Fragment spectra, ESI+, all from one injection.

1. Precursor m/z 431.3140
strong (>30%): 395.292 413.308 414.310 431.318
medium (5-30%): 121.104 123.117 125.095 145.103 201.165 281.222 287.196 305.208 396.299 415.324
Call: The ion is C27H43O4+. Retention 5.7 min.

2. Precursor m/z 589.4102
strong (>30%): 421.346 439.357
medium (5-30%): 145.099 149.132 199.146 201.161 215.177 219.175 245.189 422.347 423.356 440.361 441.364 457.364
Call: Ion formula probably C35H57O7+. Another ion of the same compound would help confirm this. Estimated probability 0.55. Retention 5.9 min.
Peaks: m/z 149.132 C11H17+ | m/z 245.189 C17H25O+ | m/z 421.346 C30H45O+ | m/z 439.357 C30H47O2+

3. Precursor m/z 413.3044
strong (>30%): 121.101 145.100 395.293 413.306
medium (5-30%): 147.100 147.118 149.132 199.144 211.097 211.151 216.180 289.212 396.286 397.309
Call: The ion is C27H41O3+. Retention 5.8 min.

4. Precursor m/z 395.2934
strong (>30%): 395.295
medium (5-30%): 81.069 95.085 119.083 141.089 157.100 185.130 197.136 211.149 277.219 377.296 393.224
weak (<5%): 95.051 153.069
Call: Ion formula probably C27H39O2+. Retention 5.7 min.

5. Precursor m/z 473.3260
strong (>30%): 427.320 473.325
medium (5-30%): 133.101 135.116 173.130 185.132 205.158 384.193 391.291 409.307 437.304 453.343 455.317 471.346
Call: Ion formula probably C29H45O5+. This scan alone may not settle the call. Retention 5.9 min.

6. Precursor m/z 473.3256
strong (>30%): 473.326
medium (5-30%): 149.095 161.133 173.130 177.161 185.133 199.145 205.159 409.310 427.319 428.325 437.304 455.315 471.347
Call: Ion formula probably C29H45O5+. This scan alone may not settle the call. Retention 6.0 min.

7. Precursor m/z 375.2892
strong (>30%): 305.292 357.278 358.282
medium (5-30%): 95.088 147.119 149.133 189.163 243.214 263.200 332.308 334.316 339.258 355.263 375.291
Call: The ion is C24H39O3+. Retention 6.1 min.

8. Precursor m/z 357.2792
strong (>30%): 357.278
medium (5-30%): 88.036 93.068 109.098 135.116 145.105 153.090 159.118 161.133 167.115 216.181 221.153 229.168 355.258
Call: The ion is C24H37O2+. This scan alone may not settle the call. Retention 5.8 min.

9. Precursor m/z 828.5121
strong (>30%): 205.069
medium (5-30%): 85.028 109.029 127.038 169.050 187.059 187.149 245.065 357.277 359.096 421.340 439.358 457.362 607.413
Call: Ion C43H74NO14+, likely [M+NH4]+ of C43H70O14; structure open. This scan alone may not settle the call. Estimated probability 0.72. Retention 5.8 min.
Peaks: m/z 85.028 C4H5O2+ | m/z 169.050 C8H9O4+ | m/z 187.059 C8H11O5+ | m/z 187.149 C14H19+ | m/z 205.069 C8H13O6+ | m/z 245.065 C10H13O7+ | m/z 357.277 C24H37O2+ | m/z 359.096 C15H19O10+

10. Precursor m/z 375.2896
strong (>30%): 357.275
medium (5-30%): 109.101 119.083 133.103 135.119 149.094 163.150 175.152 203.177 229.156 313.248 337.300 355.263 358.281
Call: Ion formula probably C24H39O3+. Some main peaks are unassigned, so the spectrum may be mixed. Retention 5.8 min.

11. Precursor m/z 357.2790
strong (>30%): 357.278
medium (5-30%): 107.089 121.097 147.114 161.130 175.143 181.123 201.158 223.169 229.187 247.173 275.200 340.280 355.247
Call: The ion is C24H37O2+. This scan alone may not settle the call. Retention 5.8 min.

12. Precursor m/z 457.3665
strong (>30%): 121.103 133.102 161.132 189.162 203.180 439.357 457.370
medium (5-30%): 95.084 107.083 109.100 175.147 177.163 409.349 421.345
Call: Precursor loses 2 H2O to 421.345. By mass alone: 161.132 C12H17+, 109.100 C8H13+. Retention 6.0 min.

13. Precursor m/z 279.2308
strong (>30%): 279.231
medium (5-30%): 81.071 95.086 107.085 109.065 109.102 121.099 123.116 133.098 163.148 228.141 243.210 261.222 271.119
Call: The ion is C18H31O2+. Retention 6.1 min.

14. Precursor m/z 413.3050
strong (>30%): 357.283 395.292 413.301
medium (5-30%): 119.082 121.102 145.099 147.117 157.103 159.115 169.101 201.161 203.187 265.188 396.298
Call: By mass alone: 169.101 C13H13+. Retention 5.7 min.

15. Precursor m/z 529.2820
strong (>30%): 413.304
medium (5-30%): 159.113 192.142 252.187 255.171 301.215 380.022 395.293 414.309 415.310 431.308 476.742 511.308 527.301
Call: The ion is C27H45O8S+. Some main peaks are unassigned, so the spectrum may be mixed. Retention 5.8 min.

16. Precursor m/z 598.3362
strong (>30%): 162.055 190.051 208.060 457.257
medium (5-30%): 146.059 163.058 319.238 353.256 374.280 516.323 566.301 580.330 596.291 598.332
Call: Ion formula probably C34H48NO8+. Estimated probability 0.51. Retention 6.0 min.
Peaks: m/z 146.059 C9H8NO+ | m/z 162.055 C9H8NO2+ | m/z 208.060 C10H10NO4+ | m/z 457.257 C27H37O6+ | m/z 598.332 C34H48NO8+ (precursor)

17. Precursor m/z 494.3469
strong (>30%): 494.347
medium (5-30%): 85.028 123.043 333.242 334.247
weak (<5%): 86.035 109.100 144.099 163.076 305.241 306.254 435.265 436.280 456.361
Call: Ion formula probably C28H48NO6+. Estimated probability 0.83. Retention 6.1 min.
Peaks: m/z 85.028 C4H5O2+ | m/z 109.100 C8H13+ | m/z 123.043 C7H7O2+ | m/z 306.254 C20H34O2+• | m/z 333.242 C21H33O3+ | m/z 436.280 C25H40O6+• | m/z 494.347 C28H48NO6+ (precursor)

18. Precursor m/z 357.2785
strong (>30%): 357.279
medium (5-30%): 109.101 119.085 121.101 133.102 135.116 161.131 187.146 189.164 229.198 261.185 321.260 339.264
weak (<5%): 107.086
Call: The ion is C24H37O2+. Retention 6.1 min.

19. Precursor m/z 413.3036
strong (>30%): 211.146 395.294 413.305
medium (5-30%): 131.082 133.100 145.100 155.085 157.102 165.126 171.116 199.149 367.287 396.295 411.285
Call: Ion C27H41O3+, likely [M+H]+ of C27H40O3; structure open. Class: Steroids and steroid derivatives. Estimated probability 0.86. Retention 5.7 min.
Peaks: m/z 133.100 C10H13+ | m/z 145.100 C11H13+ | m/z 155.085 C12H11+ | m/z 165.126 C11H17O+ | m/z 171.116 C13H15+ | m/z 395.294 C27H39O2+ | m/z 413.305 C27H41O3+ (precursor)
Chance of each structure for C27H40O3 [M+H]+: 29% Calcipotriol, C=C1C(=CC=C2CCCC3(C)C2CCC3C(C)C=CC(O)C2CC2)CC(O)CC1O | 4% C=C1C(=CC=C2CCCC3(C)C2CCC3C(C)C=CC=C(C)CO)CC(O)CC1O | 3% CC1=C(C=CC2=CCCC3(C)C2CCC3C(C)C=CC(O)C2CC2)CC(O)CC1O | 64% something else

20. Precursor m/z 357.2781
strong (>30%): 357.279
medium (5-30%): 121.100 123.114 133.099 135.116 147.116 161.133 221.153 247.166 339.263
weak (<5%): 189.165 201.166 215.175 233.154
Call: The ion is C24H37O2+. Retention 5.8 min.

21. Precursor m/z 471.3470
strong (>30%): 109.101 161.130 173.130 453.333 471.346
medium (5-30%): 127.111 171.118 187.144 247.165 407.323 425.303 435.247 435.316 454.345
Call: The ion is C30H47O4+. Some main peaks are unassigned, so the spectrum may be mixed. Retention 5.9 min.

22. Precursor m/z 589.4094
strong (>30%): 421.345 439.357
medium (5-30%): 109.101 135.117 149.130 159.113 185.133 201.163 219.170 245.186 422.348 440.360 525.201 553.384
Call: The ion is C35H57O7+. This scan alone may not settle the call. Estimated probability 0.95. Retention 5.9 min.
Peaks: m/z 109.101 C8H13+ | m/z 185.133 C14H17+ | m/z 201.163 C15H21+ | m/z 421.345 C30H45O+ | m/z 439.357 C30H47O2+

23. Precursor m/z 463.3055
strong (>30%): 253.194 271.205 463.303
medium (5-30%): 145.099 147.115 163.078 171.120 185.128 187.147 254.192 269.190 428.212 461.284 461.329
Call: Ion formula probably C27H43O6+. Estimated probability 0.71. Retention 5.9 min.
Peaks: m/z 187.147 C14H19+ | m/z 253.194 C19H25+ | m/z 269.190 C19H25O+ | m/z 271.205 C19H27O+ | m/z 463.303 C27H43O6+ (precursor)

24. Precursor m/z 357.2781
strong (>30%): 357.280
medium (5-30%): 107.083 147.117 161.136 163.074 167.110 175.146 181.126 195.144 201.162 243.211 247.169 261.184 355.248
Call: By mass alone: 147.117 C11H15+. Retention 5.7 min.

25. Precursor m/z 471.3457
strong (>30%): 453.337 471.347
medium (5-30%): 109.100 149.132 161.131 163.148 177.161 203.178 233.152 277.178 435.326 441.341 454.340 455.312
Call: Ion C30H47O4+, likely [M+H]+ of C30H46O4; structure open. Estimated probability 0.89. Retention 6.0 min.
Peaks: m/z 109.100 C8H13+ | m/z 149.132 C11H17+ | m/z 161.131 C12H17+ | m/z 163.148 C12H19+ | m/z 233.152 C15H21O2+ | m/z 277.178 C17H25O3+ | m/z 435.326 C30H43O2+ | m/z 453.337 C30H45O3+ | m/z 471.347 C30H47O4+ (precursor)

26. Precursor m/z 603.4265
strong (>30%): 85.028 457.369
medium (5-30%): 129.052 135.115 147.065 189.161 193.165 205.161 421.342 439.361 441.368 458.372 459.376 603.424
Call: Precursor loses C6H10O4 to 457.369. By mass alone: 85.028 C4H5O2+. Retention 5.9 min.

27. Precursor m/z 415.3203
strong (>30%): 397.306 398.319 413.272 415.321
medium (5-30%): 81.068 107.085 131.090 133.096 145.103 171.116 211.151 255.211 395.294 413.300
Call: The ion is C27H43O3+. Retention 5.9 min.

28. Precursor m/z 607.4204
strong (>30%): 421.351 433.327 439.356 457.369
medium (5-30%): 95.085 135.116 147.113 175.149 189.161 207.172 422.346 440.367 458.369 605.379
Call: The ion is C35H59O8+. Retention 5.8 min.

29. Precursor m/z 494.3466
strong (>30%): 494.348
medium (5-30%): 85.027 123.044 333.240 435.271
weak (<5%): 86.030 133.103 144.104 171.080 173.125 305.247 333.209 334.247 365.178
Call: Ion formula probably C28H48NO6+. Estimated probability 0.83. Retention 6.1 min.
Peaks: m/z 123.044 C7H7O2+ | m/z 171.080 C12H11O+ | m/z 305.247 C20H33O2+ | m/z 333.240 C21H33O3+ | m/z 435.271 C25H39O6+ | m/z 494.348 C28H48NO6+ (precursor)

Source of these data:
Species: Mus musculus
Acquired on: maXis
Health: autism spectrum disorder model
Title: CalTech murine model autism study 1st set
